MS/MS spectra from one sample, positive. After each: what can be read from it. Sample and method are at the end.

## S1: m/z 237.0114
118.0430 100 C3H8N3S+
195.0034 28
149.9713 16
206.9505 7
177.1501 7
175.1155 7
192.1156 6
235.0843 5
207.1839 5
211.9280 5
208.0531 5
219.1637 4
217.0606 4
137.0218 4
-> [M+H]+ of C5H8N4O3S2, probably Methazolamide, CC(=O)N=c1sc(S(N)(=O)=O)nn1C. Eluted at 19.1 min.
Chance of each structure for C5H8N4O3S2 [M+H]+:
Methazolamide, CC(=O)N=c1sc(S(N)(=O)=O)nn1C, p=79%
none of these, p=21%

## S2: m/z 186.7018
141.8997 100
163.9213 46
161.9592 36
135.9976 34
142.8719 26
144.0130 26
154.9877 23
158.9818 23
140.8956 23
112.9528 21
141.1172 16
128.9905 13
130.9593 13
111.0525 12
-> Reads as inorganic or metal-containing ion. Eluted at 19.4 min.

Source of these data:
Sample origin: Fungi
Mass spectrometer: amaZon X
Preparation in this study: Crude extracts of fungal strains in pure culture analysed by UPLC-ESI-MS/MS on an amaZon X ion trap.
Method: UPLC-ESI-MS/MS, amaZon X
Setting: root endosphere isolate
Material: crude extract of pure fungal culture
Data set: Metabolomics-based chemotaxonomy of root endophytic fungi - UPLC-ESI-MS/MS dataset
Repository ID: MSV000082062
